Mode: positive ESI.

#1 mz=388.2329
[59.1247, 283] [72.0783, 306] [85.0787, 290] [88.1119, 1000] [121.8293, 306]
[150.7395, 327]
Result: Ion formula probably C19H34NO7+. Another ion of the same compound would help confirm this. Much of the strong signal is not assigned to this ion. The spectrum may be mixed. Observed at 2.1 min. Collision energy 30.

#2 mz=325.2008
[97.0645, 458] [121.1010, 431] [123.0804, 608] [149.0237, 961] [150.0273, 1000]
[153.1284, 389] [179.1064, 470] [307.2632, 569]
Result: Ion formula C18H29O5+; adduct and structure open. A better scan would help confirm this. The spectrum may be mixed. Observed at 2.1 min. Collision energy 30.
Annotated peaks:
  179.1064 C11H15O2+
  149.0237 C8H5O3+
  123.0804 C8H11O+
  121.1010 C9H13+
  97.0645 C6H9O+

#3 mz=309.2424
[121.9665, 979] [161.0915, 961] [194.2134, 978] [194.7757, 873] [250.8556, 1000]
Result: Ion formula C19H33O3+; adduct and structure open. A better scan would help confirm this. Much of the strong signal is not assigned to this ion. The spectrum may be mixed. Observed at 2.1 min. Collision energy 30.

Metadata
Organism: Caenorhabditis elegans
MS platform: Thermo Orbitrap ID-X Tribrid
Run details: medium: NGM plates with OP50, 51 mM NaCl; method: positive mode lipidomics, C18; genotype: osm-8(dr170) ptr-23(dr180) double mutant; time: day 1 adult; material: whole worms (day 1 adults); chromatography: Reversed phase; Thermo Accucore Vanquish C18+ UHPLC (100 x 2.1mm, 1.5um)
Project: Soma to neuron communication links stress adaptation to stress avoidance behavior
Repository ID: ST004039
